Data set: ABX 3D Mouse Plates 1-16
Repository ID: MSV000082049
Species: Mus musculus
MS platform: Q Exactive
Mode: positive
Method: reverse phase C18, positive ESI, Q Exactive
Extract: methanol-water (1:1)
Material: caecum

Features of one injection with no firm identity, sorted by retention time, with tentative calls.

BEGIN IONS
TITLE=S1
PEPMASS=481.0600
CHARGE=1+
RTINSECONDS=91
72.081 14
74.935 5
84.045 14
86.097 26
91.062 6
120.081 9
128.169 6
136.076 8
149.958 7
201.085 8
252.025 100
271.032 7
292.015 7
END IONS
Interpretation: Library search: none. No confident formula. By mass alone: 120.081 C8H10N+, 86.097 C5H12N+, 84.045 C4H6NO+, 72.081 C4H10N+.

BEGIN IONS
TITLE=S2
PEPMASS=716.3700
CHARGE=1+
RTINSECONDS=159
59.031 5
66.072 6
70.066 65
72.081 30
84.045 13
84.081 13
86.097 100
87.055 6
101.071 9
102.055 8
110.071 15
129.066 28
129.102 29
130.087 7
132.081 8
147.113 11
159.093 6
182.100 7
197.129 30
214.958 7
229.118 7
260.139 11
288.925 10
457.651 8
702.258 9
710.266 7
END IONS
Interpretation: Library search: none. No confident formula. By mass alone: 147.113 C6H15N2O2+, 132.081 C9H10N+, 130.087 C6H12NO2+, 129.102 C6H13N2O+, 129.066 C5H9N2O2+, 110.071 C5H8N3+, 102.055 C4H8NO2+, 101.071 C4H9N2O+, 87.055 C3H7N2O+, 86.097 C5H12N+, 84.081 C5H10N+, 84.045 C4H6NO+, 72.081 C4H10N+, 70.066 C4H8N+.

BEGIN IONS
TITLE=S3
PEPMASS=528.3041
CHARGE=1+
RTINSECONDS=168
70.066 100 C4H8N+
72.081 32 C4H10N+
74.060 8 C3H8NO+
84.045 14 C4H6NO+
84.081 17 C5H10N+
86.097 94 C5H12N+
87.056 4
101.071 9 C4H9N2O+
102.055 9 C4H8NO2+
110.071 25 C5H8N3+
116.071 9 C5H10NO2+
120.081 20 C8H10N+
127.087 6 C6H11N2O+
129.102 20 C6H13N2O+
132.102 4
136.076 11 C8H10NO+
141.102 6 C7H13N2O+
147.113 7 C6H15N2O2+
155.082 17 C7H11N2O2+
155.118 4
159.077 4
173.129 18 C8H17N2O2+
183.113 7 C9H15N2O2+
183.149 12 C10H19N2O+
185.165 6 C10H21N2O+
187.072 7 C7H11N2O4+
197.129 9 C10H17N2O2+
200.138 11
201.124 9 C9H17N2O3+
211.145 11 C11H19N2O2+
215.140 6 C10H19N2O3+
243.135 7 C11H19N2O4+
284.124 13 C12H18N3O5+
397.210 9 C18H29N4O6+
415.218 11 C18H31N4O7+
528.301 9 C24H42N5O8+ (precursor)
END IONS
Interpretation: Likely formula C24H41N5O8 ([M+H]+, ion C24H42N5O8+). This scan alone may not settle the call. Confidence 0.88.

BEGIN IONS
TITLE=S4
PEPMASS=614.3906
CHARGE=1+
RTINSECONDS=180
70.065 49 C4H8N+
72.081 44 C4H10N+
84.045 23 C4H6NO+
84.081 14 C5H10N+
86.097 100 C5H12N+
87.055 4 C3H7N2O+
87.100 4
101.071 40 C4H9N2O+
102.055 7 C4H8NO2+
110.072 16 C5H8N3+
116.071 4
120.081 13 C8H10N+
129.102 10 C6H13N2O+
136.076 12 C8H10NO+
147.113 3
155.082 8 C7H11N2O2+
157.134 29 C8H17N2O+
172.108 7 C7H14N3O2+
182.092 4
183.149 4
185.129 14 C9H17N2O2+
185.165 4 C10H21N2O+
197.129 4 C10H17N2O2+
200.103 14 C8H14N3O3+
215.139 3
242.150 11 C11H20N3O3+
299.172 8 C13H23N4O4+
313.188 24 C14H25N4O4+
384.225 21 C17H30N5O5+
483.294 3
END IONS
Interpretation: Likely formula C28H51N7O8 ([M+H]+, ion C28H52N7O8+). Likely class: Carboxylic acids and derivatives. This scan alone may not settle the call. Confidence 0.82.

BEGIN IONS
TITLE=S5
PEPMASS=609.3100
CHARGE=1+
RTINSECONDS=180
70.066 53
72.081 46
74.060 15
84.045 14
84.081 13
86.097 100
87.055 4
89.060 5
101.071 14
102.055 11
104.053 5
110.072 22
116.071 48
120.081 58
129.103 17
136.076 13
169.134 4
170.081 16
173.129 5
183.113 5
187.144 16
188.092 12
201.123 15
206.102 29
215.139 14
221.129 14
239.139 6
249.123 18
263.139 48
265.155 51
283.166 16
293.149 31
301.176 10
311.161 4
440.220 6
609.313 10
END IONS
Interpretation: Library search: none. No confident formula. By mass alone: 170.081 C8H12NO3+, 136.076 C8H10NO+, 129.103 C6H13N2O+, 120.081 C8H10N+, 116.071 C5H10NO2+, 110.072 C5H8N3+, 102.055 C4H8NO2+, 101.071 C4H9N2O+, 86.097 C5H12N+, 84.081 C5H10N+, 84.045 C4H6NO+, 74.060 C3H8NO+, 72.081 C4H10N+, 70.066 C4H8N+.

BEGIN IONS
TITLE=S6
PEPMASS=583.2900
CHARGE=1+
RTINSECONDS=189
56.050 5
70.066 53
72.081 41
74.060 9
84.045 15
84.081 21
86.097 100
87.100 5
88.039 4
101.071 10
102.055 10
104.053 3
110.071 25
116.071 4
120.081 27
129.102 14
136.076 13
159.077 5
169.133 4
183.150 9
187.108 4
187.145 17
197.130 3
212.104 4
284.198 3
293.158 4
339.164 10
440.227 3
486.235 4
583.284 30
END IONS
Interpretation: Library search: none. No confident formula. By mass alone: 159.077 C6H11N2O3+, 136.076 C8H10NO+, 129.102 C6H13N2O+, 120.081 C8H10N+, 110.071 C5H8N3+, 102.055 C4H8NO2+, 101.071 C4H9N2O+, 86.097 C5H12N+, 84.081 C5H10N+, 84.045 C4H6NO+, 74.060 C3H8NO+, 72.081 C4H10N+, 70.066 C4H8N+, 56.050 C3H6N+.

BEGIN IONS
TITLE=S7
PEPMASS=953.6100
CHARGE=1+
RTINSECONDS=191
70.066 74 C4H8N+
72.081 7 C4H10N+
84.081 7 C5H10N+
86.097 100 C5H12N+
91.926 6
102.055 7 C4H8NO2+
120.081 8 C8H10N+
129.102 14 C6H13N2O+
130.087 8 C6H12NO2+
147.113 23 C6H15N2O2+
155.082 66 C7H11N2O2+
187.072 8 C7H11N2O4+
199.181 48 C11H23N2O+
218.150 13 C9H20N3O3+
227.176 45 C12H23N2O2+
256.130 9
284.124 60
369.213 7
397.209 24
696.066 8
933.921 7
END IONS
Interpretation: Likely formula C25H40N4O5 ([2M+H]+, ion C50H81N8O10+). This ion alone may not settle the call. Confidence 0.71.

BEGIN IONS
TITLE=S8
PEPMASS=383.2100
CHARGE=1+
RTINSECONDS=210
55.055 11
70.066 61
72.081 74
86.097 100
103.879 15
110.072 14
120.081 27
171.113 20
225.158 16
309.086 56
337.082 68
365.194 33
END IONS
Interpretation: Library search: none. No confident formula. By mass alone: 120.081 C8H10N+, 110.072 C5H8N3+, 86.097 C5H12N+, 72.081 C4H10N+, 70.066 C4H8N+, 55.055 C4H7+.

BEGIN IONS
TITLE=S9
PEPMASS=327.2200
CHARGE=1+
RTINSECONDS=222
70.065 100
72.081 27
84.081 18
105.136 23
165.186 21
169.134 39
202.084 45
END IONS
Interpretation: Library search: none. No confident formula. By mass alone: 169.134 C9H17N2O+, 84.081 C5H10N+, 72.081 C4H10N+, 70.065 C4H8N+.

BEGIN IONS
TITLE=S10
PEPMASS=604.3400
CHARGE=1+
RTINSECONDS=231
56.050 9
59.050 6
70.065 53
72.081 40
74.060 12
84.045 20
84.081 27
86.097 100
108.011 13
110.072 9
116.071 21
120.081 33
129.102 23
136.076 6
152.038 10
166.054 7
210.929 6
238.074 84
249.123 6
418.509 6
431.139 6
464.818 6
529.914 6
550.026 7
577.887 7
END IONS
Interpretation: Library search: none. No confident formula. By mass alone: 136.076 C8H10NO+, 129.102 C6H13N2O+, 120.081 C8H10N+, 116.071 C5H10NO2+, 110.072 C5H8N3+, 86.097 C5H12N+, 84.081 C5H10N+, 84.045 C4H6NO+, 74.060 C3H8NO+, 72.081 C4H10N+, 70.065 C4H8N+, 59.050 C3H7O+, 56.050 C3H6N+.

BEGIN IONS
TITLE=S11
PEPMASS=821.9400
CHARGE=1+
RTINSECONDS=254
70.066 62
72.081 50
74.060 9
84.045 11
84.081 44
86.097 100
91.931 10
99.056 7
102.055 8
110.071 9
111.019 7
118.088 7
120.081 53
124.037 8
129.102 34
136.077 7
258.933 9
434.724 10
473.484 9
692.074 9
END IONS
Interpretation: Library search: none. No confident formula. By mass alone: 129.102 C6H13N2O+, 120.081 C8H10N+, 111.019 C4H3N2O2+, 110.071 C5H8N3+, 102.055 C4H8NO2+, 86.097 C5H12N+, 84.081 C5H10N+, 84.045 C4H6NO+, 74.060 C3H8NO+, 72.081 C4H10N+, 70.066 C4H8N+.

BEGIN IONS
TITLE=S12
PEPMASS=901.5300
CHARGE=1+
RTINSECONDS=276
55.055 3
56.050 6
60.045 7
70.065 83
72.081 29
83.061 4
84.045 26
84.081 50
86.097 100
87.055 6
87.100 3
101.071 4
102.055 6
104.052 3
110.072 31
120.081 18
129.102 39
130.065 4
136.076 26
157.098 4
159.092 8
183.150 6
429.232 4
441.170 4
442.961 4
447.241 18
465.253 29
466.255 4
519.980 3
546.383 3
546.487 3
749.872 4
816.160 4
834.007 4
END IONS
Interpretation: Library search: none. No confident formula. By mass alone: 159.092 C10H11N2+, 136.076 C8H10NO+, 129.102 C6H13N2O+, 120.081 C8H10N+, 110.072 C5H8N3+, 102.055 C4H8NO2+, 87.055 C3H7N2O+, 86.097 C5H12N+, 84.081 C5H10N+, 84.045 C4H6NO+, 72.081 C4H10N+, 70.065 C4H8N+, 60.045 C2H6NO+, 56.050 C3H6N+.

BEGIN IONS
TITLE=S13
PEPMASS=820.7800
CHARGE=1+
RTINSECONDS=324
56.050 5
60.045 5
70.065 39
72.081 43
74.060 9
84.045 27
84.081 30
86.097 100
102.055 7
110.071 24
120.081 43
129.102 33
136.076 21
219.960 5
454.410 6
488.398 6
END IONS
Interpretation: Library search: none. No confident formula. By mass alone: 136.076 C8H10NO+, 129.102 C6H13N2O+, 120.081 C8H10N+, 110.071 C5H8N3+, 102.055 C4H8NO2+, 86.097 C5H12N+, 84.081 C5H10N+, 84.045 C4H6NO+, 74.060 C3H8NO+, 72.081 C4H10N+, 70.065 C4H8N+, 56.050 C3H6N+.

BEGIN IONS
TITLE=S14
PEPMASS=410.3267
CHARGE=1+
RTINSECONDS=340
69.070 4
81.070 5 C6H9+
83.086 3
84.081 36
95.086 3
129.102 9
130.087 4
238.253 100 C16H32N+
239.257 9
256.264 41 C16H34NO+
335.147 12
336.231 5
338.257 12
339.262 5
356.267 43
357.274 12
374.278 13
392.256 14
407.168 8
END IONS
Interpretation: Best ion formula, uncertain: C24H44NO4+. This ion alone may not settle the call. Confidence 0.76.

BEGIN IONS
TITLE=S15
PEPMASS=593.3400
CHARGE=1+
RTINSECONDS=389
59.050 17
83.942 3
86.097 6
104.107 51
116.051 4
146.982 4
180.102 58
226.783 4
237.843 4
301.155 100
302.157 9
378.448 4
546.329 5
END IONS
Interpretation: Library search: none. No confident formula. By mass alone: 104.107 C5H14NO+, 86.097 C5H12N+, 59.050 C3H7O+.

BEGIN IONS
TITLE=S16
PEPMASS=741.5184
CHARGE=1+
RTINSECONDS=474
59.050 9 C3H7O+
86.097 100 C5H12N+
98.000 5
116.071 21 C5H10NO2+
116.932 5
120.081 27 C8H10N+
263.141 6
631.357 5
633.839 5
END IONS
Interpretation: Likely formula C42H68N4O7 ([M+H]+, ion C42H69N4O7+). This scan alone may not settle the call. Confidence 0.81.
